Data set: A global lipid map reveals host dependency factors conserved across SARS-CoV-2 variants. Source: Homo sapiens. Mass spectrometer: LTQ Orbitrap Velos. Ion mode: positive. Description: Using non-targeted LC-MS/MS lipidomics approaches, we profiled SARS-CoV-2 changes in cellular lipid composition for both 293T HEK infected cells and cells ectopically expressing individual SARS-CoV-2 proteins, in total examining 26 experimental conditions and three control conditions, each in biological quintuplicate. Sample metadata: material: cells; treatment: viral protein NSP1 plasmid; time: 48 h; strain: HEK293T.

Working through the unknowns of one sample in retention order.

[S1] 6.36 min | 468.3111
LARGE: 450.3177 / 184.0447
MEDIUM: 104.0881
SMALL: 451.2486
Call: Ion formula probably C22H47NO7P+. This scan alone may not settle the call. Much of the strong signal is not assigned to this ion.

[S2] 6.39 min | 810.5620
LARGE: 133.0867 [C6H13O3+] / 291.2332 [C19H31O2+] / 247.2066 [C17H27O+]
MEDIUM: 177.1131 [C8H17O4+] / 147.0817 [C10H11O+] / 121.0654 [C8H9O+] / 165.0921 [C10H13O2+] / 273.2243 / 131.0713 [C6H11O3+] / 149.0970 [C10H13O+]
SMALL: 209.1194 [C12H17O3+] / 211.1331 / 175.0973 [C8H15O4+] / 284.3005 / 291.0638 / 439.5028 / 621.9930 / 254.9659
Call: Tentatively CCCCCCCCCc1ccc(OCCOCCOCCOCCOCCOCCOCCOCCOCCOCCOCCOCCOCCO)cc1 or a related isomer (C41H76O14, [M+NH4]+).
Chance of each structure for C41H76O14 [M+NH4]+: CCCCCCCCCc1ccc(OCCOCCOCCOCCOCCOCCOCCOCCOCCOCCOCCOCCOCCO)cc1, p=0.38; CCC(C)CCC(CC)c1ccc(OCCOCCOCCOCCOCCOCCOCCOCCOCCOCCOCCOCCOCCO)cc1, p=0.06; CCCCCCC(C)(C)c1ccc(OCCOCCOCCOCCOCCOCCOCCOCCOCCOCCOCCOCCOCCO)cc1, p=0.05; CCCCCC(C)(CC)c1ccc(OCCOCCOCCOCCOCCOCCOCCOCCOCCOCCOCCOCCOCCO)cc1, p=0.04; not listed, p=0.47

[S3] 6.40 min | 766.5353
LARGE: 133.0866 [C6H13O3+] / 291.2340 [C19H31O2+] / 247.2069 [C17H27O+]
MEDIUM: 177.1127 [C8H17O4+] / 165.0926 [C10H13O2+] / 121.0656 [C8H9O+] / 147.0811 [C10H11O+] / 273.2223 [C19H29O+]
SMALL: 131.0712 [C6H11O3+] / 149.0963 [C10H13O+] / 163.1127 [C11H15O+] / 209.1185 [C12H17O3+] / 445.9154 / 294.0935 / 385.6658 / 175.0964 / 427.1593 / 232.2856
Call: Tentatively CCCCCCCCCc1ccc(OCCOCCOCCOCCOCCOCCOCCOCCOCCOCCOCCOCCO)cc1 or a related isomer (C39H72O13, [M+NH4]+).
Chance of each structure for C39H72O13 [M+NH4]+: CCCCCCCCCc1ccc(OCCOCCOCCOCCOCCOCCOCCOCCOCCOCCOCCOCCO)cc1, p=0.36; CCC(C)CCC(CC)c1ccc(OCCOCCOCCOCCOCCOCCOCCOCCOCCOCCOCCOCCO)cc1, p=0.04; CCCCCCC(C)(C)c1ccc(OCCOCCOCCOCCOCCOCCOCCOCCOCCOCCOCCOCCO)cc1, p=0.03; not listed, p=0.57

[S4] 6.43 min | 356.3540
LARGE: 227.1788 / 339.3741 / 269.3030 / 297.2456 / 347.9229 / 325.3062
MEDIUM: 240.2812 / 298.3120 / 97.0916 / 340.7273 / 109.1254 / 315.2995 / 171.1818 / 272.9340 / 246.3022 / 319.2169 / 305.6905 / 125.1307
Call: Ion formula probably C22H46NO2+. Much of the strong signal is not assigned to this ion.

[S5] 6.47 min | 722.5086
LARGE: 133.0867 [C6H13O3+] / 291.2337 [C19H31O2+] / 247.2069 [C17H27O+]
MEDIUM: 177.1132 [C8H17O4+] / 165.0919 [C10H13O2+] / 121.0654 [C8H9O+] / 131.0714 [C6H11O3+] / 147.0808 [C10H11O+]
SMALL: 149.0966 [C10H13O+] / 163.1125 [C11H15O+] / 209.1190 [C12H17O3+] / 191.1079 [C12H15O2+] / 273.2230 [C19H29O+] / 175.0970 [C8H15O4+] / 193.1235 [C12H17O2+] / 224.9847 / 289.2532 / 335.2607
Call: Tentatively CCCCCCCCCc1ccc(OCCOCCOCCOCCOCCOCCOCCOCCOCCOCCOCCO)cc1 or a related isomer (C37H68O12, [M+NH4]+).
Chance of each structure for C37H68O12 [M+NH4]+: CCCCCCCCCc1ccc(OCCOCCOCCOCCOCCOCCOCCOCCOCCOCCOCCO)cc1, p=0.39; CCCCCCC(C)(C)c1ccc(OCCOCCOCCOCCOCCOCCOCCOCCOCCOCCOCCO)cc1, p=0.05; CCC(C)CCC(CC)c1ccc(OCCOCCOCCOCCOCCOCCOCCOCCOCCOCCOCCO)cc1, p=0.05; CCCCCC(C)(CC)c1ccc(OCCOCCOCCOCCOCCOCCOCCOCCOCCOCCOCCO)cc1, p=0.04; not listed, p=0.47

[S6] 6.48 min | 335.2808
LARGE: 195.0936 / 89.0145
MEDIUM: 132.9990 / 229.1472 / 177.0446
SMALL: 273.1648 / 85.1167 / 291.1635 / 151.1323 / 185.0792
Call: Composition C18H39O5+; not identified further. This scan alone may not settle the call. Much of the strong signal is not assigned to this ion.

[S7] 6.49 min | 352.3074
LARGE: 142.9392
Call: Ion formula probably C18H42NO5+. This ion alone may not settle the call. Much of the strong signal is not assigned to this ion.

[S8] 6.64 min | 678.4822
LARGE: 133.0868 [C6H13O3+] / 291.2336 [C19H31O2+] / 247.2071 [C17H27O+]
MEDIUM: 177.1132 [C8H17O4+] / 165.0919 [C10H13O2+] / 121.0656 [C8H9O+] / 147.0815 [C10H11O+]
SMALL: 273.2230 [C19H29O+] / 131.0713 [C6H11O3+] / 149.0976 [C10H13O+] / 209.1193 [C12H17O3+] / 335.2610 [C21H35O3+] / 193.1238 [C12H17O2+] / 163.1134 [C11H15O+] / 135.0819 [C9H11O+] / 191.1087 [C12H15O2+] / 175.0981 [C8H15O4+] / 221.1405 [C10H21O5+]
Call: Tentatively CCCCCCCCCc1ccc(OCCOCCOCCOCCOCCOCCOCCOCCOCCOCCO)cc1 or a related isomer (C35H64O11, [M+NH4]+).
Chance of each structure for C35H64O11 [M+NH4]+: CCCCCCCCCc1ccc(OCCOCCOCCOCCOCCOCCOCCOCCOCCOCCO)cc1, p=0.34; CC(C)CC(C)CC(C)c1ccc(OCCOCCOCCOCCOCCOCCOCCOCCOCCOCCO)cc1, p=0.06; CCC(C)CCC(CC)c1ccc(OCCOCCOCCOCCOCCOCCOCCOCCOCCOCCO)cc1, p=0.06; CCCCCCC(C)(C)c1ccc(OCCOCCOCCOCCOCCOCCOCCOCCOCCOCCO)cc1, p=0.04; CC(C)CCCCCCc1ccc(OCCOCCOCCOCCOCCOCCOCCOCCOCCOCCO)cc1, p=0.03; not listed, p=0.47

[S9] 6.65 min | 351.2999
LARGE: 290.2469 [C17H33NNaO+ (loss of C2H7NO)] / 351.3021 [C19H40N2NaO2+ precursor]
SMALL: 292.2628 [C17H35NNaO+ (loss of C2H5NO)] / 336.2764
Call: Ion formula probably C19H40N2NaO2+.
Chance of each structure for C19H40N2O2 [M+Na]+: N,N-dimethyl-3-(tetradecanoylamino)propan-1-amine oxide, CCCCCCCCCCCCCC(=O)NCCC[N+](C)(C)[O-], p=0.30; not listed, p=0.70

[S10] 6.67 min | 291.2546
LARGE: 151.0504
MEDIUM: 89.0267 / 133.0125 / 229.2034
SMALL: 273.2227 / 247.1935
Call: Ion formula probably C16H35O4+. This scan alone may not settle the call. Much of the strong signal is not assigned to this ion.

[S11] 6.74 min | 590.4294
LARGE: 133.0866 / 291.2334 [C19H31O2+] / 247.2069 [C17H27O+]
MEDIUM: 165.0919 [C10H13O2+] / 177.1132 / 121.0654 [C8H9O+] / 209.1186 [C12H17O3+] / 147.0812 [C10H11O+]
SMALL: 273.2220 [C19H29O+] / 335.2597 / 149.0969 [C10H13O+] / 447.2608 [C22H39O9+] / 531.2507 / 221.1389 / 191.1071 / 131.0706
Call: Tentatively CCCCCCCCCc1ccc(OCCOCCOCCOCCOCCOCCOCCOCCO)cc1 or a related isomer (C31H56O9, [M+NH4]+).
Chance of each structure for C31H56O9 [M+NH4]+: CCCCCCCCCc1ccc(OCCOCCOCCOCCOCCOCCOCCOCCO)cc1, p=0.40; CCCCCCC(C)(C)c1ccc(OCCOCCOCCOCCOCCOCCOCCOCCO)cc1, p=0.08; CCCCC(CCCC)c1ccc(OCCOCCOCCOCCOCCOCCOCCOCCO)cc1, p=0.04; CCC(C)CCC(CC)c1ccc(OCCOCCOCCOCCOCCOCCOCCOCCO)cc1, p=0.04; not listed, p=0.44

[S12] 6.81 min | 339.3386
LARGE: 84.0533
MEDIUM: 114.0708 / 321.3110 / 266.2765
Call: Composition C21H43N2O+; not identified further. This scan alone may not settle the call. Much of the strong signal is not assigned to this ion.

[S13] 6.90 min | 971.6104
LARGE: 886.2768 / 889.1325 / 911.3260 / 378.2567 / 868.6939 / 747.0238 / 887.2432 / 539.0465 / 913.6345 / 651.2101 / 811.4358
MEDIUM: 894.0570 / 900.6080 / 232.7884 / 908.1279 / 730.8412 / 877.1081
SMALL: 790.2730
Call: Ion formula probably C50H87N2O16+. This ion alone may not settle the call. Much of the strong signal is not assigned to this ion.

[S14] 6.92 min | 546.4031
LARGE: 133.0866 / 291.2336 [C19H31O2+] / 247.2070 [C17H27O+] / 165.0919 [C10H13O2+]
MEDIUM: 121.0654 [C8H9O+] / 177.1133 / 209.1180 [C12H17O3+] / 403.2360 [C20H35O8+] / 147.0814 [C10H11O+]
SMALL: 529.3751 [C29H53O8+ (loss of NH3)] / 335.2605 / 149.0968 [C10H13O+] / 273.2223 [C19H29O+] / 191.1078 [C12H15O2+] / 315.1828 / 131.0712 / 359.2108 / 184.0746
Call: Tentatively CCCCCCCCCc1ccc(OCCOCCOCCOCCOCCOCCOCCO)cc1 or a related isomer (C29H52O8, [M+NH4]+).
Chance of each structure for C29H52O8 [M+NH4]+: CCCCCCCCCc1ccc(OCCOCCOCCOCCOCCOCCOCCO)cc1, p=0.21; CCCCCCC(C)(C)c1ccc(OCCOCCOCCOCCOCCOCCOCCO)cc1, p=0.17; not listed, p=0.62

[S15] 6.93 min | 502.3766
LARGE: 133.0867 / 359.2083 [C18H31O7+] / 291.2335 / 165.0919 [C10H13O2+] / 361.2754 / 247.2071 [C17H27O+] / 177.1133 / 209.1184 [C12H17O3+]
MEDIUM: 121.0655 [C8H9O+] / 485.3501 [C27H49O7+ (loss of NH3)] / 271.1547 [C14H23O5+]
SMALL: 335.2594 / 147.0815 [C10H11O+] / 203.1803 [C15H23+] / 315.1801 / 253.1463 / 264.2709 [C18H34N+] / 269.2291
Call: Tentatively CCCCCCCCCc1ccc(OCCOCCOCCOCCOCCOCCO)cc1 or a related isomer (C27H48O7, [M+NH4]+).
Chance of each structure for C27H48O7 [M+NH4]+: CCCCCCCCCc1ccc(OCCOCCOCCOCCOCCOCCO)cc1, p=0.21; CCCCCCC(C)(C)c1ccc(OCCOCCOCCOCCOCCOCCO)cc1, p=0.09; not listed, p=0.70
